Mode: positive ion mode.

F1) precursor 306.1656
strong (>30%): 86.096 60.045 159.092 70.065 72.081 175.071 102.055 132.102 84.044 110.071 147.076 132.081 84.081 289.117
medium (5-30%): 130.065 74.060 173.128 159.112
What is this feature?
Tentatively Ser-Ser-Ile, CCC(C)C(NC(=O)C(CO)NC(=O)C(N)CO)C(=O)O or a related isomer (C12H23N3O6, [M+H]+). Class: Polypeptides. Retention time: 0.8 min.
Chance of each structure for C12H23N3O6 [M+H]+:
  Ser-Ser-Ile, CCC(C)C(NC(=O)C(CO)NC(=O)C(N)CO)C(=O)O: 0.12
  Ser-Ser-Leu, CC(C)CC(NC(=O)C(CO)NC(=O)C(N)CO)C(=O)O: 0.07
  other: 0.81

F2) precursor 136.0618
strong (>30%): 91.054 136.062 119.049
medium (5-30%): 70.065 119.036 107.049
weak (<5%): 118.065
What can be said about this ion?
Ion formula C5H6N5+; adduct and structure open. Some main peaks are unassigned, so the spectrum may be mixed. Retention time: 0.2 min.

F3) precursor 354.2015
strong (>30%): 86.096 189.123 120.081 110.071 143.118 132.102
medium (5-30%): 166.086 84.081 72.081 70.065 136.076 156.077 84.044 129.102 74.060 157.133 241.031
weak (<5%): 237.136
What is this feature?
Best ion formula, uncertain: C17H28N3O5+. Retention time: 0.7 min.

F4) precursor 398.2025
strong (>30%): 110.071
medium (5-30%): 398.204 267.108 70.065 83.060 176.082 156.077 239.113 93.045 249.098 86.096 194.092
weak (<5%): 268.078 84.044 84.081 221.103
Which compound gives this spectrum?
Tentatively CC(C)CC(NC(=O)C(CCC(=O)O)NC(=O)C(N)Cc1cnc[nH]1)C(=O)O or a related isomer (C17H27N5O6, [M+H]+). Class: Polypeptides. Retention time: 0.5 min.

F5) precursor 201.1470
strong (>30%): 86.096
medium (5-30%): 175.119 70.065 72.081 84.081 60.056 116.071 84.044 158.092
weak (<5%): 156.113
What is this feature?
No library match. No formula scored well. Fragments with one fitting formula: 158.092 C6H12N3O2+. Retention time: 1.4 min.

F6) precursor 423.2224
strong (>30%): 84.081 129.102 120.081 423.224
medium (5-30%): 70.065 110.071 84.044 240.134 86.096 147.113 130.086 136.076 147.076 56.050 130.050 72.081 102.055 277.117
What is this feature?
Tentatively glutamylphenylalanyllysine, NCCCCC(NC(=O)C(Cc1ccccc1)NC(=O)C(N)CCC(=O)O)C(=O)O or a related isomer (C20H30N4O6, [M+H]+). Retention time: 0.8 min.
Chance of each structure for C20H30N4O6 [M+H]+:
  glutamylphenylalanyllysine, NCCCCC(NC(=O)C(Cc1ccccc1)NC(=O)C(N)CCC(=O)O)C(=O)O: 0.56
  Lys-Glu-Phe, NCCCCC(N)C(=O)NC(CCC(=O)O)C(=O)NC(Cc1ccccc1)C(=O)O: 0.07
  Glu-Lys-Phe, NCCCCC(NC(=O)C(N)CCC(=O)O)C(=O)NC(Cc1ccccc1)C(=O)O: 0.04
  other: 0.33

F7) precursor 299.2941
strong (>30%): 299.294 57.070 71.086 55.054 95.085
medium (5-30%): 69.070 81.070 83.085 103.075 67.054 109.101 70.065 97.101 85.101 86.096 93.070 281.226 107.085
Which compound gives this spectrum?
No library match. No formula scored well. Fragments with one fitting formula: 95.085 C7H11+, 71.086 C5H11+, 69.070 C5H9+, 57.070 C4H9+, 55.054 C4H7+. Retention time: 0.1 min.

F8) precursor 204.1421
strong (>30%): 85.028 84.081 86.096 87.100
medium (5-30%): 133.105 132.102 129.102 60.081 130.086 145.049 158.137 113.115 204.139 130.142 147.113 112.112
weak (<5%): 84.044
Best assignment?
C9H19N2O3+; most likely C9H18N2O3 as [M+H]+. No structure assigned. Class: Carboxylic acids and derivatives. What was isolated is the M+1 isotope of that ion. Retention time: 0.7 min.

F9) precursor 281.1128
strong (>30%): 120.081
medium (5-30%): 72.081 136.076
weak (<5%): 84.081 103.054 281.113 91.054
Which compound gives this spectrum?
Likely H-phe-asp-oh, NC(Cc1ccccc1)C(=O)NC(CC(=O)O)C(=O)O or a close isomer (C13H16N2O5, [M+H]+). Retention time: 0.6 min.
Chance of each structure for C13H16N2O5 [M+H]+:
  H-phe-asp-oh, NC(Cc1ccccc1)C(=O)NC(CC(=O)O)C(=O)O: 0.77
  other: 0.23

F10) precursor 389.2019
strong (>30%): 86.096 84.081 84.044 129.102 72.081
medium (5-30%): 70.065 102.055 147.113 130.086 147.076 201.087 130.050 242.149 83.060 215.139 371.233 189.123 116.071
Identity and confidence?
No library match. Tentative formulas, best first: C16H29N4O7+ (score 0.30, explains 97%). Fragments with one fitting formula: 129.102 C6H13N2O+, 86.096 C5H12N+, 84.081 C5H10N+, 84.044 C4H6NO+, 72.081 C4H10N+. Possible markers: 86.096 (leucine or isoleucine immonium), 84.081 (lysine or pipecolate immonium), 84.044 (glutamate or glutamine fragment). Retention time: 0.7 min.

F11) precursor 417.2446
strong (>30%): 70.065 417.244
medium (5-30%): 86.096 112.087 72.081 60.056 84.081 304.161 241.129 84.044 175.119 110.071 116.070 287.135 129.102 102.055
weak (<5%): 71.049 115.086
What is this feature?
Tentatively Arg-Glu-Ile, CCC(C)C(NC(=O)C(CCC(=O)O)NC(=O)C(N)CCCN=C(N)N)C(=O)O or a related isomer (C17H32N6O6, [M+H]+). Class: Polypeptides. Retention time: 0.6 min.
Chance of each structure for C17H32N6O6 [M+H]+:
  Arg-Glu-Ile, CCC(C)C(NC(=O)C(CCC(=O)O)NC(=O)C(N)CCCN=C(N)N)C(=O)O: 0.18
  Arg-Glu-Leu, CC(C)CC(NC(=O)C(CCC(=O)O)NC(=O)C(N)CCCN=C(N)N)C(=O)O: 0.11
  other: 0.71

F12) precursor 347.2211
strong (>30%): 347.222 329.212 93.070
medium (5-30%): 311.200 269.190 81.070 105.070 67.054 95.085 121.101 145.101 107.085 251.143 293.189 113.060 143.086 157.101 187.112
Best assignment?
Ion formula C21H31O4+; adduct and structure open. Class: Steroids and steroid derivatives. Retention time: 0.2 min.
Chance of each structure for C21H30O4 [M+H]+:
  CC(=O)C1CCC2C3=CC(=O)C4CC(O)CCC4(C)C3C(O)CC12C: 0.08
  CC(=O)C1CCC2C3C(=O)C=C4CC(O)CCC4(C)C3C(O)CC12C: 0.07
  CC(=O)C1CCC2C3=CC(=O)C4CC(O)C(O)CC4(C)C3CCC12C: 0.04
  CC(=O)C1(O)CCC2C3C(=O)C=C4CC(O)CCC4(C)C3CCC21C: 0.04
  other: 0.77

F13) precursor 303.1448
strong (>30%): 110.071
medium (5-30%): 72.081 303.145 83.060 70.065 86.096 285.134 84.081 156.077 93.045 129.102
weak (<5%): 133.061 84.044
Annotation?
Tentatively Histidinyl-Phenylalanine, NC(Cc1cnc[nH]1)C(=O)NC(Cc1ccccc1)C(=O)O or a related isomer (C15H18N4O3, [M+H]+). Class: Carboxylic acids and derivatives. Retention time: 0.5 min.
Chance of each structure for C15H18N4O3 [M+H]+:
  Histidinyl-Phenylalanine, NC(Cc1cnc[nH]1)C(=O)NC(Cc1ccccc1)C(=O)O: 0.34
  Phe-his, NC(Cc1ccccc1)C(=O)NC(Cc1cnc[nH]1)C(=O)O: 0.05
  other: 0.61

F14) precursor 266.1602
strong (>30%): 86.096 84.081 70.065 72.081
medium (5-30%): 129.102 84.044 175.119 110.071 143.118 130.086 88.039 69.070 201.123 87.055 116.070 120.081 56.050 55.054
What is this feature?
Best ion formula, uncertain: C11H24NO6+. This ion alone may not settle the call. Retention time: 0.8 min.

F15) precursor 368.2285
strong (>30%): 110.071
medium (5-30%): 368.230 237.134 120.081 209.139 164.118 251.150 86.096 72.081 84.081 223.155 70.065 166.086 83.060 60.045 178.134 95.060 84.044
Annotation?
C17H30N5O4+; most likely C17H29N5O4 as [M+H]+. No structure assigned. Retention time: 1.4 min.
Chance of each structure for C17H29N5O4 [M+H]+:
  CC(C)CC(NC(=O)C(NC(=O)C(N)Cc1cnc[nH]1)C(C)C)C(=O)O: 0.12
  CCC(C)C(NC(=O)C(NC(=O)C(N)Cc1cnc[nH]1)C(C)C)C(=O)O: 0.09
  other: 0.79

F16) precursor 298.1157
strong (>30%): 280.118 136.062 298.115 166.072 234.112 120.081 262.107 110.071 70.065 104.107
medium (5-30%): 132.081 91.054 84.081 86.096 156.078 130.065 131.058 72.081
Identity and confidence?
Best ion formula, uncertain: C11H21KN3O4+. This ion alone may not settle the call. Retention time: 0.6 min.

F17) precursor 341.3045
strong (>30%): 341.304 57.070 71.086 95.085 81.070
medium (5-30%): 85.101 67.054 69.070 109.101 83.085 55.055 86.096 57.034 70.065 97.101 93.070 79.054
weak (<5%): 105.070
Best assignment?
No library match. No formula scored well. Fragments with one fitting formula: 95.085 C7H11+, 85.101 C6H13+, 81.070 C6H9+, 71.086 C5H11+, 57.070 C4H9+. Retention time: 0.2 min.

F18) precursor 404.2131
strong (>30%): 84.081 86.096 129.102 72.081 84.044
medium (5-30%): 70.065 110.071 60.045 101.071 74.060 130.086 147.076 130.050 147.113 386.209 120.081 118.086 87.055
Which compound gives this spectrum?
Best ion formula, uncertain: C16H30N5O7+. Retention time: 0.7 min.

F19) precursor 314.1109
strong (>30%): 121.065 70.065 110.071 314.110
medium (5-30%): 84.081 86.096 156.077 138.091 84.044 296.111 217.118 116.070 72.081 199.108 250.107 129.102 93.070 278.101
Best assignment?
Best ion formula, uncertain: C11H21KN3O5+. This ion alone may not settle the call. Retention time: 0.5 min.

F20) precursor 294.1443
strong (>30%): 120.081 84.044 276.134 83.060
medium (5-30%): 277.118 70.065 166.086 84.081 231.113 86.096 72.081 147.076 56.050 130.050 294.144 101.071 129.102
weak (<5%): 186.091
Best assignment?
Tentatively Gln-Phe, NC(=O)CCC(N)C(=O)NC(Cc1ccccc1)C(=O)O or a related isomer (C14H19N3O4, [M+H]+). Class: Carboxylic acids and derivatives. Retention time: 1.2 min.
Chance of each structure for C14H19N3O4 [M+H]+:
  Gln-Phe, NC(=O)CCC(N)C(=O)NC(Cc1ccccc1)C(=O)O: 0.68
  other: 0.32

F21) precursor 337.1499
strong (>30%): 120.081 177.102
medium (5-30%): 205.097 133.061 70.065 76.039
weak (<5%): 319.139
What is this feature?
Tentatively NCC(=O)NC(Cc1ccccc1)C(=O)NCC(=O)NCC(=O)O or a related isomer (C15H20N4O5, [M+H]+). Class: Polypeptides. Retention time: 1.1 min.
Chance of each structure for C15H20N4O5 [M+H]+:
  NCC(=O)NC(Cc1ccccc1)C(=O)NCC(=O)NCC(=O)O: 0.68
  other: 0.32

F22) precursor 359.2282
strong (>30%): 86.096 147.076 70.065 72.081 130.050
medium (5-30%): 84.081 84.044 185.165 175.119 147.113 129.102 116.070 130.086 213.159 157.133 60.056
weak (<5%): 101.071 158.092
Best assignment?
Tentatively Leu-Val-Gln, CC(C)CC(N)C(=O)NC(C(=O)NC(CCC(N)=O)C(=O)O)C(C)C or a related isomer (C16H30N4O5, [M+H]+). Class: Polypeptides. Retention time: 0.7 min.

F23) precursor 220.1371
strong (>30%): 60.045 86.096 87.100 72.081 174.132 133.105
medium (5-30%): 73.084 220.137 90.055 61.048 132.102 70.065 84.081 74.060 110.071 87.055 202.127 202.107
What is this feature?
Tentatively Leu-Ser, CC(C)CC(N)C(=O)NC(CO)C(=O)O or a related isomer (C9H18N2O4, [M+H]+). What was isolated is the M+1 isotope of that ion. Retention time: 0.6 min.

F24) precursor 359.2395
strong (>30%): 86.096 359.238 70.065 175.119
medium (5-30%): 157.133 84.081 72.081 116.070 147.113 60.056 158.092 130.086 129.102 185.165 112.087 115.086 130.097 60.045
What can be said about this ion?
Tentatively alanylisoleucylarginine, CCC(C)C(NC(=O)C(C)N)C(=O)NC(CCCN=C(N)N)C(=O)O or a related isomer (C15H30N6O4, [M+H]+). Class: Polypeptides. Retention time: 0.3 min.
Chance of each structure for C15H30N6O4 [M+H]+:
  alanylleucylarginine, CC(C)CC(NC(=O)C(C)N)C(=O)NC(CCCN=C(N)N)C(=O)O: 0.07
  alanylisoleucylarginine, CCC(C)C(NC(=O)C(C)N)C(=O)NC(CCCN=C(N)N)C(=O)O: 0.04
  other: 0.89

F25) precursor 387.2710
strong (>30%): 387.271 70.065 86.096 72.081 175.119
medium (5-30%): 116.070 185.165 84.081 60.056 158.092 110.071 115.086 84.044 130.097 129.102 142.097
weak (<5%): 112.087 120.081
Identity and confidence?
Tentatively VIR, CCC(C)C(NC(=O)C(N)C(C)C)C(=O)NC(CCCN=C(N)N)C(=O)O or a related isomer (C17H34N6O4, [M+H]+). Class: Polypeptides. Retention time: 0.5 min.
Chance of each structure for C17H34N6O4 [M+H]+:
  VIR, CCC(C)C(NC(=O)C(N)C(C)C)C(=O)NC(CCCN=C(N)N)C(=O)O: 0.18
  valylleucylarginine, CC(C)CC(NC(=O)C(N)C(C)C)C(=O)NC(CCCN=C(N)N)C(=O)O: 0.10
  other: 0.72

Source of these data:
Organism or sample type: Mus musculus
Acquired on: Q Exactive
Sample metadata: health: Chagas disease; time: 12 days post infection; treatment: Trypanosoma cruzi infection; material: small intestine tissue; setting: duodenum; distance from anus: 50 cm; method: C8 reverse phase, positive mode, Q Exactive ddMS2
Title: Mice GIMap Small-Intestine Positive
